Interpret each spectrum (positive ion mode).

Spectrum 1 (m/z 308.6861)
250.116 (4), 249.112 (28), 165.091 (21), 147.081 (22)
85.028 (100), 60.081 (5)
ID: Small ions: 85.028 C4H5O2+. Possible markers: 85.028 (the acylcarnitine marker). No confident formula. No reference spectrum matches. Retention time: 7.0 min. Energy setting: 35.

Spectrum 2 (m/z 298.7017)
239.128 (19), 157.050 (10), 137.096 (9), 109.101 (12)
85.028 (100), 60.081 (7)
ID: Small ions: 85.028 C4H5O2+, 60.081 C3H10N+. Possible markers: 85.028 (the acylcarnitine marker). No confident formula. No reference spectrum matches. Retention time: 7.0 min. Energy setting: 35.

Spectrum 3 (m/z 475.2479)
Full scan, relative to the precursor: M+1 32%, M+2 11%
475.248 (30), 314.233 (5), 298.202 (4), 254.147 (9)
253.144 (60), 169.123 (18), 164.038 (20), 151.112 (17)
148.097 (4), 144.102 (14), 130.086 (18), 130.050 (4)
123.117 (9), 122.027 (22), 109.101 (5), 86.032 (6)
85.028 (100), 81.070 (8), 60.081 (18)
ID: Likely formula C22H38N2O7S ([M+H]+, ion C22H39N2O7S+). (p = 0.80). Retention time: 7.0 min. Energy setting: 35.
Candidates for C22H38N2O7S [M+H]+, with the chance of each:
  CCCCCC=CC(CC(=O)OC(CC(=O)[O-])C[N+](C)(C)C)SCC(NC(C)=O)C(=O)O (in silico), p=0.17
  none of these, p=0.83
Fragment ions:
  60.081 C3H10N+
  81.070 C6H9+
  85.028 C4H5O2+
  109.101 C8H13+
  122.027 C3H8NO2S+
  123.117 C9H15+
  130.050 C5H8NO3+
  130.086 C6H12NO2+
  144.102 C7H14NO2+
  148.097 C6H14NO3+
  151.112 C10H15O+
  164.038 C5H10NO3S+
  169.123 C10H17O2+
  253.144 C14H21O4+
  298.202 C16H28NO4+ (C6H11NO3S lost)
  314.233 C17H32NO4+ (C5H7NO3S lost)
  475.248 precursor

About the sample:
Mass spectrometer: Thermo Orbitrap Exploris 480
Study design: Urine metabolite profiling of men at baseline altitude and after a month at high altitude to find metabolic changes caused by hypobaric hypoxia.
Sample metadata: run type: pooled QC; material: Urine; chromatography: Reversed phase; ACQUITY UPLC HSS C18 (100 x 2.1mm,1.8um)
Title: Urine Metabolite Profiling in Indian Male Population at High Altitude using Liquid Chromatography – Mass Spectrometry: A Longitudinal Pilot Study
